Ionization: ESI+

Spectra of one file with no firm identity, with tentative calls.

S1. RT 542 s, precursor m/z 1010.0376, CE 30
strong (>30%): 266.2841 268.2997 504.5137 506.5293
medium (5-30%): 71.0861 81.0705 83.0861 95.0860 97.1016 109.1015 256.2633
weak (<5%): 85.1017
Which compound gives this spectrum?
By mass alone: 109.1015 C8H13+, 97.1016 C7H13+, 95.0860 C7H11+, 83.0861 C6H11+, 81.0705 C6H9+, 71.0861 C5H11+.

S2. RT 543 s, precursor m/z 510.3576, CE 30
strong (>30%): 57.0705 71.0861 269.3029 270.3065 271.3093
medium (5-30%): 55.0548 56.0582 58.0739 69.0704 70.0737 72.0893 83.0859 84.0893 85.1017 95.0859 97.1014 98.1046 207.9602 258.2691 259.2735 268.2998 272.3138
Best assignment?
By mass alone: 97.1014 C7H13+, 95.0859 C7H11+, 85.1017 C6H13+, 83.0859 C6H11+, 71.0861 C5H11+, 69.0704 C5H9+, 57.0705 C4H9+, 55.0548 C4H7+.

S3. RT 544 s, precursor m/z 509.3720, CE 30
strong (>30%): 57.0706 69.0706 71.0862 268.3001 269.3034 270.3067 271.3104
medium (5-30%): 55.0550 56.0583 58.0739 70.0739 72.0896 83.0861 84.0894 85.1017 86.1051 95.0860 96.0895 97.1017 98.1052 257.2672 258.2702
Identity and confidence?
By mass alone: 97.1017 C7H13+, 95.0860 C7H11+, 85.1017 C6H13+, 83.0861 C6H11+, 71.0862 C5H11+, 69.0706 C5H9+.

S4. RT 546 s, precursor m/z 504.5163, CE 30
strong (>30%): 266.2841 504.5138 [C34H66NO+ precursor]
medium (5-30%): 55.0549 [C4H7+] 57.0706 [C4H9+] 67.0549 [C5H7+] 69.0705 [C5H9+] 71.0861 [C5H11+] 81.0705 [C6H9+] 83.0861 [C6H11+] 85.1017 [C6H13+] 95.0860 [C7H11+] 97.1017 [C7H13+] 109.1016 [C8H13+] 123.1170 [C9H15+] 256.2633
weak (<5%): 56.0562 111.1170 [C8H15+]
What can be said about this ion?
Composition C34H66NO+; not identified further. Estimated probability 0.98.

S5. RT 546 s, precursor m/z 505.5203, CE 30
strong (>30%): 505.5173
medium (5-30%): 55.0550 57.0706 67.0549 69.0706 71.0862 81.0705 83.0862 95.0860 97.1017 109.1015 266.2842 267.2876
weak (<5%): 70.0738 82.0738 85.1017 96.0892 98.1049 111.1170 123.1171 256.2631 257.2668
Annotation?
By mass alone: 123.1171 C9H15+, 111.1170 C8H15+, 109.1015 C8H13+, 97.1017 C7H13+, 95.0860 C7H11+, 85.1017 C6H13+, 83.0862 C6H11+, 81.0705 C6H9+, 71.0862 C5H11+, 69.0706 C5H9+, 67.0549 C5H7+.

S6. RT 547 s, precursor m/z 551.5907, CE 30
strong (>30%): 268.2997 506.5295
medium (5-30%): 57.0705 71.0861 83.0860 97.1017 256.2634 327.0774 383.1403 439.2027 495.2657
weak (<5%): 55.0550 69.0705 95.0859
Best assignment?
By mass alone: 97.1017 C7H13+, 83.0860 C6H11+, 71.0861 C5H11+, 57.0705 C4H9+.

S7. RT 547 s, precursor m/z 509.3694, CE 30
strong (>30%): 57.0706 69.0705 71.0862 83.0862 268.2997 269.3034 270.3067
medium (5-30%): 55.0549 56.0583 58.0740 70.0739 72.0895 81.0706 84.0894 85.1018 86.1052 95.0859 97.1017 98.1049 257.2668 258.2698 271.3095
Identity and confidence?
By mass alone: 97.1017 C7H13+, 95.0859 C7H11+, 85.1018 C6H13+, 83.0862 C6H11+, 81.0706 C6H9+, 71.0862 C5H11+, 69.0705 C5H9+, 57.0706 C4H9+, 55.0549 C4H7+.

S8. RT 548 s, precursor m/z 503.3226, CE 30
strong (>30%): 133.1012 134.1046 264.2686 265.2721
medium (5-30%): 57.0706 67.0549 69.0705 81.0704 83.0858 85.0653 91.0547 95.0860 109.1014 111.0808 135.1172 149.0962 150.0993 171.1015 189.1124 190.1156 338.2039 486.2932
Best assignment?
By mass alone: 149.0962 C10H13O+, 135.1172 C10H15+, 133.1012 C10H13+, 111.0808 C7H11O+, 109.1014 C8H13+, 95.0860 C7H11+, 91.0547 C7H7+, 85.0653 C5H9O+, 83.0858 C6H11+, 81.0704 C6H9+, 69.0705 C5H9+, 67.0549 C5H7+, 57.0706 C4H9+. Often a marker: 91.0547 (benzyl or tropylium); isomers are possible.

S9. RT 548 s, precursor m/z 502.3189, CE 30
strong (>30%): 81.0705 [C6H9+] 95.0860 [C7H11+] 133.1013 [C10H13+] 264.2685
medium (5-30%): 57.0706 [C4H9+] 67.0549 [C5H7+] 69.0704 [C5H9+] 79.0549 [C6H7+] 83.0861 [C6H11+] 85.0654 [C5H9O+] 91.0548 [C7H7+ benzyl/tropylium] 93.0703 [C7H9+] 109.1015 [C8H13+] 111.0808 [C7H11O+] 123.1169 [C9H15+] 127.0754 [C7H11O2+] 149.0960 [C10H13O+] 153.0911 [C9H13O2+] 171.1013 [C9H15O3+] 189.1122 [C9H17O4+] 256.2635 [C16H34NO+] 485.2895
Best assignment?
Likely CCCc1ccc(C2OC(C(O)CO)C3OC(c4ccc(CCC)cc4)OC(CCC)C3O2)cc1 (C29H40O6, [M+NH4]+). Estimated probability 0.77.
Chance of each structure for C29H40O6 [M+NH4]+: CCCc1ccc(C2OC(C(O)CO)C3OC(c4ccc(CCC)cc4)OC(CCC)C3O2)cc1 77% | something else 23%

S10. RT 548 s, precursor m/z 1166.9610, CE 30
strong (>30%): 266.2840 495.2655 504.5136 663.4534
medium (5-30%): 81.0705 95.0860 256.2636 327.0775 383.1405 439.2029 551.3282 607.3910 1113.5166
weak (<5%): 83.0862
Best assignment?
By mass alone: 95.0860 C7H11+, 81.0705 C6H9+.

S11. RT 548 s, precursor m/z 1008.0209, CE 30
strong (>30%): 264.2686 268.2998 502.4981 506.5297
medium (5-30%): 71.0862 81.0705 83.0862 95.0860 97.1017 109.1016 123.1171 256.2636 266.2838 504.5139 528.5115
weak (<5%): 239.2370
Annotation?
Ion formula probably C68H131N2O2+. This ion alone may not settle the call.

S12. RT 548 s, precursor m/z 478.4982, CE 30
strong (>30%): 478.4983 [C32H64NO+ precursor]
medium (5-30%): 55.0549 [C4H7+] 57.0706 [C4H9+] 69.0705 [C5H9+] 71.0862 [C5H11+] 83.0861 [C6H11+] 85.1018 [C6H13+] 97.1017 [C7H13+] 240.2685 [C16H34N+] 268.2998
weak (<5%): 67.0548 [C5H7+] 81.0705 [C6H9+] 88.0762 [C4H10NO+] 95.0860 [C7H11+] 109.1014 [C8H13+] 111.1172 [C8H15+] 211.2057 [C14H27O+] 228.2320 [C14H30NO+] 256.2636 [C16H34NO+]
Identity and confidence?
Composition C32H64NO+; not identified further. Estimated probability 0.99.

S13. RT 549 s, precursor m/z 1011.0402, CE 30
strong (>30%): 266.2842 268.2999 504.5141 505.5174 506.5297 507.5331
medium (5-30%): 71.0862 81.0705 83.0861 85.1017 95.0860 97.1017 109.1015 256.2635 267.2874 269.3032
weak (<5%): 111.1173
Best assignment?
By mass alone: 109.1015 C8H13+, 97.1017 C7H13+, 95.0860 C7H11+, 85.1017 C6H13+, 83.0861 C6H11+, 81.0705 C6H9+, 71.0862 C5H11+.

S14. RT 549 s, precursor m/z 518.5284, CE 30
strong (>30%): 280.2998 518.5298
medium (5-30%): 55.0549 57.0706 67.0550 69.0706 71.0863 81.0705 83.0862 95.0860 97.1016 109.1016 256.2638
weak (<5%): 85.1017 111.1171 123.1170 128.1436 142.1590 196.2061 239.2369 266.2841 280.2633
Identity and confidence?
By mass alone: 142.1590 C9H20N+, 128.1436 C8H18N+, 123.1170 C9H15+, 111.1171 C8H15+, 109.1016 C8H13+, 97.1016 C7H13+, 95.0860 C7H11+, 85.1017 C6H13+, 83.0862 C6H11+, 81.0705 C6H9+, 71.0863 C5H11+, 69.0706 C5H9+, 67.0550 C5H7+.

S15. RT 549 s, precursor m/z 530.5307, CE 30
strong (>30%): 133.1013 [C10H13+] 530.5292 [C36H68NO+ precursor]
medium (5-30%): 57.0705 [C4H9+] 67.0549 [C5H7+] 69.0705 [C5H9+] 81.0705 [C6H9+] 83.0862 [C6H11+] 95.0860 [C7H11+] 109.1015 [C8H13+] 149.0961 [C10H13O+] 171.1013 189.1120 264.2687 [C18H34N+] 268.2996 292.2995 485.2893
weak (<5%): 55.0550 [C4H7+] 71.0861 [C5H11+] 91.0547 [C7H7+] 97.1016 [C7H13+] 123.1170 [C9H15+] 266.2841
Identity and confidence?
Ion formula probably C36H68NO+. Estimated probability 0.53.
Chance of each structure for C36H67NO [M+H]+: N-[(Z)-octadec-9-enyl]octadeca-9,12-dienamide, CCCCCC=CCC=CCCCCCCCC(=O)NCCCCCCCCC=CCCCCCCCC 22% | N-[(9Z,12Z)-octadeca-9,12-dienyl]octadec-9-enamide, CCCCCC=CCC=CCCCCCCCCNC(=O)CCCCCCCC=CCCCCCCCC 12% | something else 66%
